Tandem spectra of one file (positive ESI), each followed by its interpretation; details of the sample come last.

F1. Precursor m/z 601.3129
m=159.0192 i=58
m=177.0300 i=25
m=179.0676 i=169 [C8H12NaO3+]
m=180.0707 i=22
m=202.9705 i=26 [C4H5NaO6P+]
m=213.0295 i=36
m=241.0257 i=16
m=259.0337 i=237
m=315.0971 i=452
m=316.0981 i=84
m=317.1026 i=21
m=369.1112 i=18
m=427.1855 i=30 [C19H33NaO7P+ (loss of C9H18O3)]
m=443.1815 i=75 [C19H33NaO8P+ (loss of C9H18O2)]
m=445.2006 i=34
m=453.1694 i=19
m=471.1728 i=117 [C20H33NaO9P+ (loss of C8H18O)]
m=472.1805 i=23
m=499.2442 i=187
m=500.2480 i=61
m=501.2589 i=41
m=502.2595 i=16
m=527.2369 i=187 [C24H41NaO9P+ (loss of C4H10O)]
m=528.2428 i=57
m=545.2527 i=167 [C24H43NaO10P+ (loss of C4H8)]
m=546.2544 i=47
m=547.2480 i=22
m=601.3120 i=999 [C28H51NaO10P+ (precursor)]
Interpretation: C28H51NaO10P+; most likely C28H51O10P as [M+Na]+. No structure assigned. (p = 0.85). It comes off at 8.3 min.

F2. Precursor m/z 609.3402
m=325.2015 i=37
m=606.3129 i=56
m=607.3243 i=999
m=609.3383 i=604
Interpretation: Best ion formula, uncertain: C34H50NaO8+. Another ion of the same compound would help confirm this. It comes off at 7.5 min.

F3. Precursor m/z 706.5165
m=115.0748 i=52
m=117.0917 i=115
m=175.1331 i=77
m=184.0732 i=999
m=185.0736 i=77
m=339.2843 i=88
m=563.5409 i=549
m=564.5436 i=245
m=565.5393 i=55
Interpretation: Tentative formulas, best first: C41H73NO6P+ 0.25. It comes off at 9.3 min.

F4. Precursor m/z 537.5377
m=281.2948 i=97 [C18H37N2+]
m=282.2800 i=999 [C18H36NO+]
m=283.2821 i=227
m=284.2849 i=36
m=299.3051 i=192 [C18H39N2O+]
m=300.3130 i=50
m=318.7909 i=130
m=319.7931 i=45
m=363.7931 i=90
m=381.7961 i=44
m=408.7875 i=83
m=426.8018 i=67
m=453.7848 i=81
m=471.7980 i=30
m=537.5396 i=55 [C34H69N2O2+ (precursor)]
Interpretation: Tentatively N-[2-(hexadecanoylamino)ethyl]hexadecanamide, CCCCCCCCCCCCCCCC(=O)NCCNC(=O)CCCCCCCCCCCCCCC or a related isomer (C34H68N2O2, [M+H]+). Likely class: Fatty Acyls. (p = 0.65). It comes off at 11.4 min.
Possible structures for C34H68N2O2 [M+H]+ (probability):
- 65% N-[2-(hexadecanoylamino)ethyl]hexadecanamide, CCCCCCCCCCCCCCCC(=O)NCCNC(=O)CCCCCCCCCCCCCCC
- 35% not listed

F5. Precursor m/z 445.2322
m=159.0177 i=89 [C4H9NaO3P+]
m=177.0278 i=46 [C4H11NaO4P+]
m=179.0672 i=360 [C8H12NaO3+]
m=180.0707 i=44
m=202.9702 i=23 [C4H5NaO6P+]
m=231.0376 i=40
m=233.0900 i=19
m=259.0335 i=336 [C8H13NaO6P+ (loss of C12H26O)]
m=260.0355 i=27
m=277.0443 i=39 [C8H15NaO7P+ (loss of C12H24)]
m=287.1023 i=80 [C11H21NaO5P+ (loss of C9H18O2)]
m=289.1172 i=25
m=315.0965 i=376 [C12H21NaO6P+ (loss of C8H18O)]
m=316.0990 i=58
m=333.1068 i=216 [C12H23NaO7P+ (loss of C8H16)]
m=334.1095 i=24
m=343.1643 i=117
m=344.1653 i=22
m=345.1793 i=35
m=371.1595 i=87 [C16H29NaO6P+ (loss of C4H10O)]
m=372.1618 i=18
m=389.1695 i=473 [C16H31NaO7P+ (loss of C4H8)]
m=390.1726 i=74
m=443.3338 i=563
m=445.2321 i=999 [C20H39NaO7P+ (precursor)]
Interpretation: Best ion formula, uncertain: C20H39NaO7P+. (p = 0.90). It comes off at 7.5 min.

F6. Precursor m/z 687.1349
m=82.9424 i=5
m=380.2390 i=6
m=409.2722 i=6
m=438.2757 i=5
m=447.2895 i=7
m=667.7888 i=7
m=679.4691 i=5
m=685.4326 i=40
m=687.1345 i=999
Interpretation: Likely inorganic or metal-containing ion. A better scan would help confirm this. (p = 0.72). It comes off at 11.7 min.

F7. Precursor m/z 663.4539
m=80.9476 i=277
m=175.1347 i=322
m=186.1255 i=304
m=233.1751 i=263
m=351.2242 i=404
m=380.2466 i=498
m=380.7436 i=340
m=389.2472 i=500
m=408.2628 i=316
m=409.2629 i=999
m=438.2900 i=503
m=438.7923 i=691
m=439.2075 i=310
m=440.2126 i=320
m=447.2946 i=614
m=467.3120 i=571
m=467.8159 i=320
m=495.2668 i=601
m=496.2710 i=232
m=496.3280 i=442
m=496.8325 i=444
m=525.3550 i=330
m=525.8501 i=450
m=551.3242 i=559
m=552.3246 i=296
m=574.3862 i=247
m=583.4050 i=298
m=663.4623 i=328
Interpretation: Best ion formula, uncertain: C42H64O4P+. A better scan would help confirm this. It comes off at 11.5 min.

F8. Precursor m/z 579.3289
m=134.9839 i=43 [C3H4O4P+]
m=152.9943 i=44 [C3H6O5P+]
m=162.9779 i=113 [C4H4O5P+]
m=180.9892 i=446 [C4H6O6P+]
m=191.0079 i=49
m=216.9879 i=132 [C7H6O6P+]
m=219.0054 i=99
m=235.0003 i=276
m=236.0019 i=33
m=237.0525 i=70
m=244.9828 i=237 [C8H6O7P+]
m=262.9948 i=999
m=263.9974 i=69
m=275.0697 i=40
m=291.0645 i=33
m=293.1121 i=37
m=319.0565 i=136
m=337.0687 i=34
m=393.1317 i=47 [C16H26O9P+ (loss of C12H26O)]
m=449.1940 i=62 [C20H34O9P+ (loss of C8H18O)]
Interpretation: Best ion formula, uncertain: C28H52O10P+. (p = 0.67). It comes off at 8.3 min.

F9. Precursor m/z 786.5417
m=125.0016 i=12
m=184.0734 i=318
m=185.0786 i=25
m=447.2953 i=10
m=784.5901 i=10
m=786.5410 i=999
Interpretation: Best ion formula, uncertain: C44H78NNaO7P+. Another ion of the same compound would help confirm this. (p = 0.56). It comes off at 9.7 min.

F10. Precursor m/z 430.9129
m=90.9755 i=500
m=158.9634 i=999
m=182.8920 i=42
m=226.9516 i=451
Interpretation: Likely inorganic or metal-containing ion. (p = 0.80). It comes off at 12.1 min.

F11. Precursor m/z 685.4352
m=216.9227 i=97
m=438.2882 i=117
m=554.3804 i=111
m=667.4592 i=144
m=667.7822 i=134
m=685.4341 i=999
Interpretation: Best ion formula, uncertain: C42H63NaO4P+. Another ion of the same compound would help confirm this. It comes off at 11.6 min.

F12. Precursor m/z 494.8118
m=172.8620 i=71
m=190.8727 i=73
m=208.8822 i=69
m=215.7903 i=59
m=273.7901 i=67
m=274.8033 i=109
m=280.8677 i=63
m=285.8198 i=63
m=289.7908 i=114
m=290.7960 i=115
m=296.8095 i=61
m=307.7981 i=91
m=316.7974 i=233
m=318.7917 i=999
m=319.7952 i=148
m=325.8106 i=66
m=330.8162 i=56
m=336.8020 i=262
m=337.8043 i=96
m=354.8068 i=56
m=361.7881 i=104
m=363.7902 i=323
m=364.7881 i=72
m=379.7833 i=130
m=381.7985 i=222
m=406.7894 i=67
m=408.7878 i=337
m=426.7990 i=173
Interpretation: Likely inorganic or metal-containing ion. (p = 0.80). It comes off at 10.7 min.

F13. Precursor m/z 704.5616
m=87.0433 i=80 [C4H7O2+]
m=108.0861 i=58
m=117.0901 i=75 [C6H13O2+]
m=141.1615 i=60
m=184.0736 i=999 [C5H15NO4P+]
m=185.0804 i=59 [C9H13O4+]
m=308.2914 i=53
m=339.2919 i=268 [C21H39O3+]
m=563.5422 i=536 [C37H71O3+ (loss of C2H8NO4P)]
m=564.5445 i=212
m=565.5483 i=55
m=702.4584 i=270
m=702.9624 i=226
Interpretation: Best ion formula, uncertain: C39H79NO7P+. Likely class: Glycerophospholipids. (p = 0.87). It comes off at 9.2 min.

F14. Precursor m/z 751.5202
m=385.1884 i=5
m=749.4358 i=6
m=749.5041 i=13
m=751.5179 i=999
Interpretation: Best ion formula, uncertain: C37H76NaO13+. Another ion of the same compound would help confirm this. It comes off at 7.2 min.

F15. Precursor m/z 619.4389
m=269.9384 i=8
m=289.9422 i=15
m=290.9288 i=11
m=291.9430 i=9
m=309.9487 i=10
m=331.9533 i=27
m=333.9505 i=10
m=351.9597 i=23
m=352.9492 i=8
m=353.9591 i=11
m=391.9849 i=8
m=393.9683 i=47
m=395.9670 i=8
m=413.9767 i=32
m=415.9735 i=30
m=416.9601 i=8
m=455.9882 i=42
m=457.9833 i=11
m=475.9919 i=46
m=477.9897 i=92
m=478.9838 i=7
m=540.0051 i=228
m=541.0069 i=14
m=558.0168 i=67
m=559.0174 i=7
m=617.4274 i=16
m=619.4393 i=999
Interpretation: Best ion formula, uncertain: C31H64NaO10+. Another ion of the same compound would help confirm this. It comes off at 7.3 min.

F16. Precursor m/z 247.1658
m=107.0593 i=124 [C6H7N2+ (loss of C6H12N4)]
m=124.0857 i=999 [C6H10N3+ (loss of C6H9N3)]
m=125.0895 i=69
m=137.9625 i=48
m=148.0860 i=250 [C8H10N3+ (loss of C4H9N3)]
m=165.1127 i=113 [C8H13N4+ (loss of C4H6N2)]
m=189.1116 i=51 [C10H13N4+ (loss of C2H6N2)]
Interpretation: Best ion formula, uncertain: C12H19N6+. (p = 0.74). It comes off at 12.2 min.

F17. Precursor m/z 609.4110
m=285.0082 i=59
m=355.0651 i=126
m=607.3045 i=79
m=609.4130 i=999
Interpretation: Likely siloxane background ion. A better scan would help confirm this. (p = 0.93). It comes off at 10.5 min.

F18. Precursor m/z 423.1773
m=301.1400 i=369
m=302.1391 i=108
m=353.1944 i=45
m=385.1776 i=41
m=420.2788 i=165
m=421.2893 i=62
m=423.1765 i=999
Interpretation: Best ion formula, uncertain: C23H28NaO6+. A better scan would help confirm this. It comes off at 7.2 min.

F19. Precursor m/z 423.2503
m=134.9837 i=226 [C3H4O4P+]
m=152.9942 i=197 [C3H6O5P+]
m=162.9783 i=364 [C4H4O5P+]
m=180.9888 i=999 [C4H6O6P+]
m=181.9924 i=40
m=199.0000 i=35
m=237.0511 i=43 [C8H14O6P+ (loss of C12H26O)]
Interpretation: Tentatively dibutyl 2-dibutoxyphosphorylbutanedioate, CCCCOC(=O)CC(C(=O)OCCCC)P(=O)(OCCCC)OCCCC (C20H39O7P, [M+H]+). Likely class: Organic phosphonic acids and derivatives. (p = 0.64). It comes off at 7.5 min.
Possible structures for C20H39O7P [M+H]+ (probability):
- 64% dibutyl 2-dibutoxyphosphorylbutanedioate, CCCCOC(=O)CC(C(=O)OCCCC)P(=O)(OCCCC)OCCCC
- 36% not listed

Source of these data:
Organism or sample type: Homo sapiens
MS platform: maXis
Run details: method: C18 RP-UHPLC, positive, Bruker maXis Impact; material: vaginal swab; clinical group: pregnant; treatment: before probiotic supplement
Project: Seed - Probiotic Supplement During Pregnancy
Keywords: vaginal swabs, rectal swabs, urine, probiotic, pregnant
